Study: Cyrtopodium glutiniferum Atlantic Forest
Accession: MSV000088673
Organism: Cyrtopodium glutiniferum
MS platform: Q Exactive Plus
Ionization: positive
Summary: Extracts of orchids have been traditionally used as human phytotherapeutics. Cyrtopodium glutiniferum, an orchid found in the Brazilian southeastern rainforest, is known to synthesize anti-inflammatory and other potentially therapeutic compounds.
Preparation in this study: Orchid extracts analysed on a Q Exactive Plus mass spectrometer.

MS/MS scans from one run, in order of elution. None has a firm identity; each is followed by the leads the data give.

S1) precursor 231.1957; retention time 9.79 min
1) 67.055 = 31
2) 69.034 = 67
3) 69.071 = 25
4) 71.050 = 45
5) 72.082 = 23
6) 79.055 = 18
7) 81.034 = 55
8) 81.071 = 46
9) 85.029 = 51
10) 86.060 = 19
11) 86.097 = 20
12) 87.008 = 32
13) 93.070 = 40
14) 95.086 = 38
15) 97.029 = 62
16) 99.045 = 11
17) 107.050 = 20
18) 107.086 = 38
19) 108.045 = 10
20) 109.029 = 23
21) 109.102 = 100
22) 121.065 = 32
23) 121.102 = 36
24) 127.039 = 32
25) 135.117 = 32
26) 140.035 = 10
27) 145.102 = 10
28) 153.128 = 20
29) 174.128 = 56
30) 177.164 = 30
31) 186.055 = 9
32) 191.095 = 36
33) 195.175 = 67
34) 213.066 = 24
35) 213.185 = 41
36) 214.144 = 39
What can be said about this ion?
Mass differences fit H2O to 213.185, 2 H2O to 195.175, 3 H2O to 177.164. Low-mass fragments fit 71.050 C4H7O+, 69.071 C5H9+.

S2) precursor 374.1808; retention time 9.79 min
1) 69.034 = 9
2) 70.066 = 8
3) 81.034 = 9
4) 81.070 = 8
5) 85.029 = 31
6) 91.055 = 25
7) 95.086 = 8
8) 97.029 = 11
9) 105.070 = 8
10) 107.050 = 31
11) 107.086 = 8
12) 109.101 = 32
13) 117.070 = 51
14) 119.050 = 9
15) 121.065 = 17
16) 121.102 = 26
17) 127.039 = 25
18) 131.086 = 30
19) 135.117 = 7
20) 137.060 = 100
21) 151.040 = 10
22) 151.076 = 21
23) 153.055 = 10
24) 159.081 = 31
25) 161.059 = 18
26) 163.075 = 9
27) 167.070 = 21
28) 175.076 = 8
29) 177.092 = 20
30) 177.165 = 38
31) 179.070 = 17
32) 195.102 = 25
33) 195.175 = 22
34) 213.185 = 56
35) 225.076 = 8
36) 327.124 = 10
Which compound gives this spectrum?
Low-mass fragments fit 159.081 C11H11O+, 153.055 C8H9O3+, 131.086 C10H11+, 127.039 C6H7O3+, 121.102 C9H13+, 121.065 C8H9O+, 117.070 C9H9+, 109.101 C8H13+, 107.086 C8H11+, 107.050 C7H7O+, 105.070 C8H9+, 97.029 C5H5O2+, 95.086 C7H11+, 91.055 C7H7+, 85.029 C4H5O2+, 81.070 C6H9+, 81.034 C5H5O+, 70.066 C4H8N+, 69.034 C4H5O+.

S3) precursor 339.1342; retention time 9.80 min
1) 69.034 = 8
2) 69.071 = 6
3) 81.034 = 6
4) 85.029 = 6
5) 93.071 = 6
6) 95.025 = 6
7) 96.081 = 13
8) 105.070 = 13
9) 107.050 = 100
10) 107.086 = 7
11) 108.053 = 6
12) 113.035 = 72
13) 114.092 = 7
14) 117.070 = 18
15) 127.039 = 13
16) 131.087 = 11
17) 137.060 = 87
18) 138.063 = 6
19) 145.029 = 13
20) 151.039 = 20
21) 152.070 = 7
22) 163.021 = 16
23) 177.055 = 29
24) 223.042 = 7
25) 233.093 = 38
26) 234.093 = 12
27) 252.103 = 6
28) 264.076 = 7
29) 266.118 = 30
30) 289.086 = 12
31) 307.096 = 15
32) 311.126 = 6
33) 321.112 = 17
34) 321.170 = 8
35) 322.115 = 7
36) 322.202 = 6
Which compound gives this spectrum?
Candidate ion formulas, none certain: C19H19N2O4+ 0.62. The first would be C19H18N2O4 as [M+H]+. Assuming C19H19N2O4+: main product ions: 252.103 C16H14NO2+, 234.093 C16H12NO+, 233.093 C12H13N2O3+, 177.055 C10H9O3+, 152.070 C8H10NO2+, 151.039 C8H7O3+, 145.029 C9H5O2+, 137.060 C8H9O2+, 131.087 C10H11+, 127.039 C6H7O3+, 117.070 C9H9+, 114.092 C6H12NO+, 113.035 C4H5N2O2+, 107.086 C8H11+, 107.050 C7H7O+, 105.070 C8H9+, 96.081 C6H10N+, 95.025 C4H3N2O+, 93.071 C7H9+, 85.029 C4H5O2+, 81.034 C5H5O+, 69.071 C5H9+, 69.034 C4H5O+.

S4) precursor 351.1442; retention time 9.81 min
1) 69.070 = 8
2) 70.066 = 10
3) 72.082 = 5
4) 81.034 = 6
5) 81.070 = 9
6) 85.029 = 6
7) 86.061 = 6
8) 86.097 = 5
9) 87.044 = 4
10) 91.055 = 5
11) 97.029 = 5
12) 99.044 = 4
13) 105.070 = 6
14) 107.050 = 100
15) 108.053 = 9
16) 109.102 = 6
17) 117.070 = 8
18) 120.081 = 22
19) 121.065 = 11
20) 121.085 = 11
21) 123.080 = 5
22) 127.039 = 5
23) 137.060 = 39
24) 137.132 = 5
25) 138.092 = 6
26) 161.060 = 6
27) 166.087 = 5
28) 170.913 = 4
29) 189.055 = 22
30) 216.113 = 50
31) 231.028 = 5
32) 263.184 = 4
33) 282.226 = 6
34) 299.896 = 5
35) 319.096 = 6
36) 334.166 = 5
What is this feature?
Low-mass fragments fit 121.065 C8H9O+, 120.081 C8H10N+, 117.070 C9H9+, 109.102 C8H13+, 107.050 C7H7O+, 105.070 C8H9+, 86.061 C4H8NO+, 85.029 C4H5O2+, 81.070 C6H9+, 81.034 C5H5O+, 70.066 C4H8N+, 69.070 C5H9+.

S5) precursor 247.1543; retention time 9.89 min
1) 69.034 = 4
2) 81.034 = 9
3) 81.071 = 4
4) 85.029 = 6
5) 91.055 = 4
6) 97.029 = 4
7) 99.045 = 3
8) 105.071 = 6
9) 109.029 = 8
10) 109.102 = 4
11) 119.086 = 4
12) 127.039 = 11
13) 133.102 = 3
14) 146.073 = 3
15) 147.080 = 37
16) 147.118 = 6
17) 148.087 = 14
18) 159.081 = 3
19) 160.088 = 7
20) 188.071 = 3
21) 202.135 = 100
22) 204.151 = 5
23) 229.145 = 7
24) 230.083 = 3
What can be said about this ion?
Mass differences fit CH3NO to 202.135. Low-mass fragments fit 160.088 C9H10N3+, 148.087 C8H10N3+, 85.029 C4H5O2+.

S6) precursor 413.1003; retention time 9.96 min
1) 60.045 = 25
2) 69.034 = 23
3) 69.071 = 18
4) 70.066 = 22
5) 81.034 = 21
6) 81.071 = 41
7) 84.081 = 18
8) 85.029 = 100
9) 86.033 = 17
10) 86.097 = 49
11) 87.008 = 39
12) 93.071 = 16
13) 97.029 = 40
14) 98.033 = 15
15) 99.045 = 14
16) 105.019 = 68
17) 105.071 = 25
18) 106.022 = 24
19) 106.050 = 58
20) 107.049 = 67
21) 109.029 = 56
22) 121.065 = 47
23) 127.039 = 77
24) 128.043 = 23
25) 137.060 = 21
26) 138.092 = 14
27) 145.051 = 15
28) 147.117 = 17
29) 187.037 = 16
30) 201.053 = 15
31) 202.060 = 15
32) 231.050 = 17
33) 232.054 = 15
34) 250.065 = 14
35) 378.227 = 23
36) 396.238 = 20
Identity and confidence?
Low-mass fragments fit 145.051 C6H9O4+, 138.092 C8H12NO+, 127.039 C6H7O3+, 121.065 C8H9O+, 109.029 C6H5O2+, 107.049 C7H7O+, 106.050 C3H8NO3+, 105.071 C8H9+, 105.019 C3H5O4+, 99.045 C5H7O2+, 97.029 C5H5O2+, 93.071 C7H9+, 87.008 C3H3O3+, 86.097 C5H12N+, 85.029 C4H5O2+, 84.081 C5H10N+, 81.071 C6H9+, 81.034 C5H5O+, 70.066 C4H8N+, 69.071 C5H9+, 69.034 C4H5O+.

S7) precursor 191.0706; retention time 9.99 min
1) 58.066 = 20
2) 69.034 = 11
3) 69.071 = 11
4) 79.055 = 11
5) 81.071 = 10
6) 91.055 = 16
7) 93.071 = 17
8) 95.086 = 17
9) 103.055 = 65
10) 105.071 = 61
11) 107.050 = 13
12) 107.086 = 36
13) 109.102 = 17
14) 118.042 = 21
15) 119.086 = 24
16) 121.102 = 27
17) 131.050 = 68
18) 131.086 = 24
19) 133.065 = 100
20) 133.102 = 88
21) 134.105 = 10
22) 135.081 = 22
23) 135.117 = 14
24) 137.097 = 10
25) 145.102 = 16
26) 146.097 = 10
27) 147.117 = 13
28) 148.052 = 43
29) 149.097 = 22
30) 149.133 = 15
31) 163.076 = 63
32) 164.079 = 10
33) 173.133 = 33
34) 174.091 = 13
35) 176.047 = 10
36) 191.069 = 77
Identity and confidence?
Mass differences fit CO to 163.076, C2H4O2 to 131.050, C3H2O3 to 105.071. Low-mass fragments fit 135.081 C9H11O+, 131.086 C10H11+, 119.086 C9H11+, 107.050 C7H7O+, 105.071 C8H9+, 103.055 C8H7+, 93.071 C7H9+, 91.055 C7H7+, 81.071 C6H9+, 79.055 C6H7+, 69.071 C5H9+.

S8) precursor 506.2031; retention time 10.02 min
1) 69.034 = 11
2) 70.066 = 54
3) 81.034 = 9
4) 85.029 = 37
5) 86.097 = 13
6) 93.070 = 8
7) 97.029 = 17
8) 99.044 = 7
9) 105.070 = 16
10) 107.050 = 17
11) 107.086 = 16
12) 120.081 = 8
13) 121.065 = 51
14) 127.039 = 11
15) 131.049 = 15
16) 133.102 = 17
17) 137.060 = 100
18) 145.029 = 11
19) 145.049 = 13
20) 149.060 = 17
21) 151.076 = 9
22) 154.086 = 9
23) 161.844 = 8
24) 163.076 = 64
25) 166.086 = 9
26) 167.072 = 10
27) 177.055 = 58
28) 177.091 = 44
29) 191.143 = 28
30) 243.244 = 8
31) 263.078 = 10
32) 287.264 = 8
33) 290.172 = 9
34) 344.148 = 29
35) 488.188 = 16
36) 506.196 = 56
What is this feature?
Low-mass fragments fit 167.072 C9H11O3+, 137.060 C8H9O2+, 133.102 C10H13+, 127.039 C6H7O3+, 121.065 C8H9O+, 120.081 C8H10N+, 107.086 C8H11+, 107.050 C7H7O+, 105.070 C8H9+, 99.044 C5H7O2+, 97.029 C5H5O2+, 93.070 C7H9+, 86.097 C5H12N+, 85.029 C4H5O2+, 81.034 C5H5O+.

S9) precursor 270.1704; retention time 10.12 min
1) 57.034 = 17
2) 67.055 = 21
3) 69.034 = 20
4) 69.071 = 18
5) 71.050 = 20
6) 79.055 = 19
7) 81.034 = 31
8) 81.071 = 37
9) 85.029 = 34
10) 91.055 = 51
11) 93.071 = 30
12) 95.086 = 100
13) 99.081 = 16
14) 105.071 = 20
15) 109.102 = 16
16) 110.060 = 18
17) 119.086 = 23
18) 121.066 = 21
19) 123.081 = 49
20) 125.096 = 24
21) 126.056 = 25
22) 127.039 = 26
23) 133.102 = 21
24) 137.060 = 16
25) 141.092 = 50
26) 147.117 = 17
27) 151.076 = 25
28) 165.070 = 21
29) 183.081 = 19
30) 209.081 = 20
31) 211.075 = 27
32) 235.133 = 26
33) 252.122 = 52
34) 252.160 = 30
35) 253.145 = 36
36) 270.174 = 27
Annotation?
Mass differences fit NH3 to 253.145, H2O to 252.160, H2O + NH3 to 235.133. Low-mass fragments fit 151.076 C9H11O2+, 147.117 C11H15+, 141.092 C8H13O2+, 133.102 C10H13+, 127.039 C6H7O3+, 126.056 C6H8NO2+, 125.096 C8H13O+, 123.081 C8H11O+, 121.066 C8H9O+, 119.086 C9H11+, 110.060 C6H8NO+, 109.102 C8H13+, 105.071 C8H9+, 99.081 C6H11O+, 95.086 C7H11+, 93.071 C7H9+, 91.055 C7H7+, 85.029 C4H5O2+, 81.071 C6H9+, 81.034 C5H5O+, 79.055 C6H7+, 71.050 C4H7O+, 69.071 C5H9+, 69.034 C4H5O+, 57.034 C3H5O+.

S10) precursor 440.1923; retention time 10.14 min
1) 84.081 = 2
2) 85.029 = 7 "C4H5O2+"
3) 107.050 = 3
4) 121.065 = 7 "C8H9O+"
5) 137.060 = 100 "C8H9O2+"
6) 138.064 = 10
7) 151.076 = 16 "C9H11O2+"
8) 173.059 = 3
9) 185.043 = 3
10) 190.060 = 18
11) 191.067 = 25
12) 192.072 = 10
13) 203.053 = 3
14) 208.031 = 2
15) 227.053 = 4
16) 229.087 = 5 "C14H13O3+"
17) 261.113 = 90 "C15H17O4+"
18) 262.116 = 17
19) 271.042 = 4
20) 279.156 = 4
21) 289.054 = 17
22) 354.126 = 8
23) 355.173 = 5
24) 395.131 = 2
25) 396.136 = 29
26) 397.141 = 12
27) 397.186 = 16
28) 423.163 = 5
Best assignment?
Tentatively COc1cc(CCc2cc(O)cc(OC3OC(CO)C(O)C(O)C3O)c2)ccc1O or a related isomer (C21H26O9, [M+NH4]+). (p = 0.52)

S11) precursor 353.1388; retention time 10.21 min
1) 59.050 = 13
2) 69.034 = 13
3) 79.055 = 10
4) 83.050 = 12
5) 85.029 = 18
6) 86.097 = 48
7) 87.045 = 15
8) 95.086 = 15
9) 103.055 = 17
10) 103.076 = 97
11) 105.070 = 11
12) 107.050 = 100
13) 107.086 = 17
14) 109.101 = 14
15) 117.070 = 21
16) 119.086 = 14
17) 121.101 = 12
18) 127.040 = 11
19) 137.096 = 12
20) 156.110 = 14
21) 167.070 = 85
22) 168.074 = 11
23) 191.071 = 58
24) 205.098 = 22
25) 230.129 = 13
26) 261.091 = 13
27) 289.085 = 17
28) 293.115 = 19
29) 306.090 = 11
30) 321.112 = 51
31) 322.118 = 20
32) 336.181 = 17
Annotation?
Low-mass fragments fit 119.086 C9H11+, 117.070 C9H9+, 109.101 C8H13+, 107.086 C8H11+, 107.050 C7H7O+, 105.070 C8H9+, 103.076 C5H11O2+, 95.086 C7H11+, 87.045 C4H7O2+, 86.097 C5H12N+, 85.029 C4H5O2+, 83.050 C5H7O+, 79.055 C6H7+, 69.034 C4H5O+.

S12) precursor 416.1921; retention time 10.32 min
1) 60.045 = 45 "C2H6NO+"
2) 69.034 = 31 "C4H5O+"
3) 69.071 = 25 "C5H9+"
4) 79.055 = 12 "C6H7+"
5) 81.034 = 12 "C5H5O+"
6) 81.071 = 48 "C6H9+"
7) 85.029 = 31 "C4H5O2+"
8) 86.097 = 16 "C5H12N+"
9) 91.055 = 17 "C7H7+"
10) 93.070 = 40 "C7H9+"
11) 95.086 = 30 "C7H11+"
12) 105.071 = 100 "C8H9+"
13) 106.051 = 73 "C3H8NO3+"
14) 107.050 = 55 "C7H7O+"
15) 109.029 = 16 "C6H5O2+"
16) 109.066 = 13 "C7H9O+"
17) 121.101 = 36 "C9H13+"
18) 127.039 = 42 "C6H7O3+"
19) 133.065 = 26 "C9H9O+"
20) 133.101 = 12 "C10H13+"
21) 137.060 = 16 "C8H9O2+"
22) 149.096 = 28 "C10H13O+"
23) 164.071 = 14 "C9H10NO2+"
24) 167.071 = 53 "C9H11O3+"
25) 167.107 = 28 "C10H15O2+"
26) 169.123 = 13 "C10H17O2+"
27) 181.050 = 34 "C9H9O4+"
28) 191.070 = 27 "C11H11O3+"
29) 192.040 = 16
30) 203.053 = 24
31) 237.186 = 12 "C15H25O2+"
32) 255.104 = 12 "C16H15O3+"
33) 380.244 = 39
34) 381.120 = 13
35) 398.255 = 39
36) 399.287 = 13
Identity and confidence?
Best ion formula, uncertain: C19H30NO9+. (p = 0.78)

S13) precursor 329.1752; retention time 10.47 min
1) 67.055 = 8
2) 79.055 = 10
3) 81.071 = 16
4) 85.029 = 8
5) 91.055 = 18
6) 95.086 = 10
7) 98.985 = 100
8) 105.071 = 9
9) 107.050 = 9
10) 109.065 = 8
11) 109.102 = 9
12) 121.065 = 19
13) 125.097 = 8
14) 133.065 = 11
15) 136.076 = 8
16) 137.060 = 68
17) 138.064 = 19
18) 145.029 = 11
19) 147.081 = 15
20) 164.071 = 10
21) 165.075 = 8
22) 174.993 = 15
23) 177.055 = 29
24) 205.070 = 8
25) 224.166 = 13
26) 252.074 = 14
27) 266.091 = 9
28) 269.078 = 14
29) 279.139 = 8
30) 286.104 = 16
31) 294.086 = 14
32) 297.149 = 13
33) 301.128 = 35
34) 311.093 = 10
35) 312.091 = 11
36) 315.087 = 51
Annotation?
Best ion formula, uncertain: C20H25O4+.

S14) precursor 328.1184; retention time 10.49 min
1) 98.985 = 22
2) 137.060 = 32 "C8H9O2+"
3) 138.064 = 2
4) 143.049 = 3 "C10H7O+"
5) 149.060 = 4 "C9H9O2+"
6) 161.060 = 4 "C10H9O2+"
7) 162.055 = 3
8) 163.063 = 4 "C9H9NO2+•"
9) 164.071 = 8 "C9H10NO2+"
10) 174.993 = 3
11) 176.072 = 3 "C10H10NO2+"
12) 205.066 = 3 "C15H9O+"
13) 223.076 = 4 "C15H11O2+"
14) 233.060 = 3 "C16H9O2+ loss of C2H9NO3"
15) 250.065 = 3
16) 250.085 = 3
17) 251.070 = 10
18) 252.076 = 3
19) 265.086 = 5 "C17H13O3+ loss of CH5NO2"
20) 268.097 = 5 "C16H14NO3+ loss of C2H4O2"
21) 278.058 = 4
22) 278.083 = 6 "C17H12NO3+ loss of CH6O2"
23) 279.062 = 4
24) 283.097 = 3
25) 285.100 = 11 "C16H15NO4+•"
26) 286.103 = 3
27) 293.082 = 12 "C18H13O4+ loss of H2O + NH3"
28) 294.085 = 4
29) 295.085 = 3
30) 299.092 = 3 "C17H15O5+ loss of CH3N"
31) 300.124 = 26 "C17H18NO4+ loss of CO"
32) 301.127 = 8
33) 310.108 = 6 "C18H16NO4+ loss of H2O"
34) 311.089 = 7
35) 312.095 = 3
36) 328.119 = 100 "precursor"
Which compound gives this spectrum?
Best ion formula, uncertain: C18H18NO5+. (p = 0.82)

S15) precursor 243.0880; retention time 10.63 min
1) 67.055 = 7 "C5H7+"
2) 69.034 = 4 "C4H5O+"
3) 81.034 = 10 "C5H5O+"
4) 81.070 = 9
5) 85.065 = 8
6) 90.055 = 3
7) 91.055 = 12 "C7H7+"
8) 95.050 = 3 "C6H7O+"
9) 95.086 = 9
10) 102.092 = 10
11) 105.070 = 8 "C8H9+"
12) 107.050 = 5 "C7H7O+"
13) 107.086 = 3
14) 109.065 = 3
15) 109.102 = 4
16) 111.045 = 3 "C6H7O2+"
17) 111.081 = 3
18) 119.086 = 3 "C9H11+"
19) 135.092 = 3
20) 137.060 = 4 "C8H9O2+"
21) 140.047 = 8 "C5H6N3O2+"
22) 147.091 = 3 "C9H11N2+ loss of C3N2O2"
23) 155.070 = 11
24) 172.088 = 34 "C10H10N3+ loss of C2HNO2"
25) 181.049 = 4
26) 183.081 = 3
27) 189.102 = 9
28) 198.067 = 3 "C11H8N3O+ loss of CH3NO"
29) 207.113 = 9
30) 209.118 = 3
31) 216.078 = 25 "C11H10N3O2+ loss of HCN"
32) 217.081 = 4
33) 225.125 = 17
34) 226.087 = 3
35) 226.108 = 3
36) 243.088 = 100 "precursor"
Which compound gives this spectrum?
[M+H]+ of C12H10N4O2; best candidate, uncertain: lumichrome, Cc1cc2nc3[nH]c(=O)[nH]c(=O)c3nc2cc1C. Class: Pteridines and derivatives. (p = 0.61).
Ranked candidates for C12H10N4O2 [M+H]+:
  lumichrome, Cc1cc2nc3[nH]c(=O)[nH]c(=O)c3nc2cc1C 61%
  9,10-dimethylbenzo[g]pteridine-2,4-dione, Cc1cccc2nc3c(=O)[nH]c(=O)nc-3n(C)c12 4%
  other 35%

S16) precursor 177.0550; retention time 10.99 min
1) 79.055 = 12 "C6H7+ loss of C4H2O3"
2) 81.071 = 9
3) 88.022 = 45
4) 89.039 = 18 "C7H5+ loss of C3H4O3"
5) 91.055 = 24 "C7H7+ loss of C3H2O3"
6) 93.071 = 23 "C7H9+ loss of C3O3"
7) 95.049 = 7 "C6H7O+ loss of C4H2O2"
8) 95.086 = 8
9) 103.055 = 7 "C8H7+ loss of C2H2O3"
10) 105.071 = 10 "C8H9+ loss of C2O3"
11) 106.042 = 26 "C7H6O+•"
12) 107.086 = 18
13) 117.034 = 53 "C8H5O+ loss of C2H4O2"
14) 117.071 = 12
15) 118.037 = 6
16) 119.049 = 6 "C8H7O+ loss of C2H2O2"
17) 119.086 = 7
18) 121.065 = 25 "C8H9O+ loss of C2O2"
19) 121.102 = 16
20) 131.086 = 14
21) 133.102 = 13
22) 134.037 = 8
23) 135.044 = 7 "C8H7O2+ loss of C2H2O"
24) 135.081 = 9
25) 135.117 = 11
26) 136.076 = 6
27) 145.029 = 100 "C9H5O2+ loss of CH4O"
28) 146.032 = 16
29) 146.073 = 11
30) 149.060 = 44 "C9H9O2+ loss of CO"
31) 149.132 = 7
32) 150.091 = 6
33) 159.117 = 11
34) 160.075 = 8
35) 162.031 = 5
36) 177.054 = 58 "precursor"
Annotation?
Likely formula C10H8O3 ([M+H]+, ion C10H9O3+). (p = 0.86)
